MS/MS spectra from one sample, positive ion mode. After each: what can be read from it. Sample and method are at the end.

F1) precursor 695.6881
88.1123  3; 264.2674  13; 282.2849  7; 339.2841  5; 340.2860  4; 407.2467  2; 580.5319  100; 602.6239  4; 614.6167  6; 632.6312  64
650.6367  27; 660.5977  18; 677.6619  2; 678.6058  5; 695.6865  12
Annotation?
Reads as inorganic or metal-containing ion. Retention time: 8.9 min.

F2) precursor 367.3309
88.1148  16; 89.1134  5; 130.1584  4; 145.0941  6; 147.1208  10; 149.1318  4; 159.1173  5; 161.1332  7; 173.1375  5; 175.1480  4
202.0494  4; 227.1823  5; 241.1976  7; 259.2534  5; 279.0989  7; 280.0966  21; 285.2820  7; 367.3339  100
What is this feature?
Fragments with one fitting formula: 161.1332 C12H17+, 159.1173 C12H15+, 149.1318 C11H17+, 130.1584 C8H20N+. No confident formula. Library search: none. Retention time: 10.4 min.

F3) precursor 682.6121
259.2397  4; 279.2355  3; 287.2758  3; 297.2443  14 <C21H31N+•>; 313.2804  5; 368.1680  4; 369.3497  100 <C27H45+>; 383.3138  3; 552.3266  4; 609.3914  6
647.6188  12; 665.4453  5; 665.4659  8; 665.5715  8; 665.5908  12 <C45H77O3+ loss of NH3>; 665.6234  4; 665.6551  5; 682.6040  29
Annotation?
Probably CE 18:2;O, C45H76O3, as [M+NH4]+. This scan alone may not settle the call. Retention time: 9.7 min.

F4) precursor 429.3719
59.0621  2; 88.1137  5; 103.1308  2; 137.0970  4 <C9H13O+>; 165.0904  100 <C10H13O2+>; 179.1033  3; 205.1196  12; 309.0765  2; 383.3314  2; 429.3697  55 <C29H49O2+ precursor>
Which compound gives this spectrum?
C29H49O2+; most likely C29H48O2 as [M+H]+. No structure assigned. Retention time: 5.1 min.
Possible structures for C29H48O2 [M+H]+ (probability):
  Cc1c(C)c2c(c(C)c1O)CCC(C)(C=CCC(C)CCCC(C)CCCC(C)C)O2, p=19%
  Cc1c(C)c2c(c(C)c1O)CCC(C)(CCCC(C)CCCC(C)CCC1CC1C)O2, p=5%
  C=C(C)C(CCC(C)CCCC(C)C)CCC1(C)CCc2c(C)c(O)c(C)c(C)c2O1, p=4%
  CCCCCCCCCCCCCC=CCC1(C)CCc2c(C)c(O)c(C)c(C)c2O1, p=3%
  none of these, p=69%

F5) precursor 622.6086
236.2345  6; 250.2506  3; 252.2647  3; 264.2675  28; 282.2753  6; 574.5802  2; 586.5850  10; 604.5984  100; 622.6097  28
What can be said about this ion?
The ion is C40H80NO3+. This scan alone may not settle the call. Retention time: 8.5 min.

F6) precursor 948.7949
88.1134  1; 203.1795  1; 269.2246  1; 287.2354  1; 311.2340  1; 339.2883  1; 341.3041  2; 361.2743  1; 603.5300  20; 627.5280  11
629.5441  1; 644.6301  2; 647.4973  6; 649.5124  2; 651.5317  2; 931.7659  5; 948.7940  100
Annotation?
Best ion formula, uncertain: C59H107NNaO6+. This ion alone may not settle the call. Retention time: 10.4 min.

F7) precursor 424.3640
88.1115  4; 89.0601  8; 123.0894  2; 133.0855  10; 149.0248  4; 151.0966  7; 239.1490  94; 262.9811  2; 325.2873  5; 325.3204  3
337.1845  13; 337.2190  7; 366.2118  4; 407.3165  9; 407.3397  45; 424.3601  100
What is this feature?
Precursor loses NH3 to 407.3397. Fragments with one fitting formula: 89.0601 C4H9O2+. No confident formula. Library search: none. Retention time: 8.0 min.

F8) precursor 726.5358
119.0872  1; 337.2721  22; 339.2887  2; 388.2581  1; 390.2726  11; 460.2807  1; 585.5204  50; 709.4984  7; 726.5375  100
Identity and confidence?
Precursor loses C2H8NO4P to 585.5204. Tentative formulas, best first: C39H78NNaO7P+ 0.55. The first would be C39H78NO7P as [M+Na]+. Assuming C39H78NNaO7P+: main product ions: 585.5204 C37H70NaO3+, 390.2726 C18H42NNaO4P+. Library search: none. Retention time: 6.8 min.

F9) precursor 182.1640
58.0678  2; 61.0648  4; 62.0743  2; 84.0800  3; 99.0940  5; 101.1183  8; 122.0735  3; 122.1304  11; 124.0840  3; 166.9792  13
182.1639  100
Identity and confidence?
Best ion formula, uncertain: C10H20N3+. The call may need more than this one scan. Retention time: 5.1 min.

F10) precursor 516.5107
264.2689  93 <C18H34N+>; 270.2852  5; 345.2130  2; 355.2852  3; 516.5124  100 <C35H66NO+ precursor>
What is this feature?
Tentatively the lipid Cer 35:1;O2 (C35H69NO3, [M+H-2H2O]+). Retention time: 7.2 min.

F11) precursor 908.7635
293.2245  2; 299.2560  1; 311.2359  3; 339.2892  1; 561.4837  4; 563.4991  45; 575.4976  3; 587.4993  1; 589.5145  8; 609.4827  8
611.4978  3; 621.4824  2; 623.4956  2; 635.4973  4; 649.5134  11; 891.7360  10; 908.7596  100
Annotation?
No confident formula. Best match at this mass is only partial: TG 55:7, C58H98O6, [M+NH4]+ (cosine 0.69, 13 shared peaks). Retention time: 10.1 min.

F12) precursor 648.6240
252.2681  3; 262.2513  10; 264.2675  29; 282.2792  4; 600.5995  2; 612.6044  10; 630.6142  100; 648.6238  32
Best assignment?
The ion is C42H82NO3+. This scan alone may not settle the call. Retention time: 8.5 min.

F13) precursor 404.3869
121.0973  2; 133.0974  3; 135.1153  2; 147.1191  5; 175.1476  4 <C13H19+>; 205.1805  2; 233.2281  4; 243.2100  6; 259.2309  3; 273.2464  3
287.2695  2; 343.1870  6; 369.3496  100 <C27H45+ loss of H2O + NH3>; 386.3731  3; 387.3003  2; 387.3755  3; 404.3870  16 <C27H50NO+ precursor>
Which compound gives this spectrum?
Best ion formula, uncertain: C27H50NO+. Retention time: 6.0 min.

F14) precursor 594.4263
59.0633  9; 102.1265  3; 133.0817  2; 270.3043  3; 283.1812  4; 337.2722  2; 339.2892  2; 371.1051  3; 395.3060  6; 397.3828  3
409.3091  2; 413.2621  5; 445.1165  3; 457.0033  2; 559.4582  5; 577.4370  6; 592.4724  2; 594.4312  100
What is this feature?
No confident formula. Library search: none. Retention time: 5.2 min.

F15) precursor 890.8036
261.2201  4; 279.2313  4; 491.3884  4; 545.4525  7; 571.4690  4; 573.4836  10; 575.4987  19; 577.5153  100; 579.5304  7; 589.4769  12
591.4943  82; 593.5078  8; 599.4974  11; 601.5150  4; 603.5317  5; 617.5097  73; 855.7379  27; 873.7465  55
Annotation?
Best ion formula, uncertain: C56H106NO6+. What was isolated is the M+2 isotope of that ion. Retention time: 9.7 min.

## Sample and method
Organism: Rattus norvegicus
This injection: treatment: untrained control; strain: low capacity runner (LCR); method: RP LC-QTOF; material: plasma; time: 14 week of age; sex: Male
Dataset: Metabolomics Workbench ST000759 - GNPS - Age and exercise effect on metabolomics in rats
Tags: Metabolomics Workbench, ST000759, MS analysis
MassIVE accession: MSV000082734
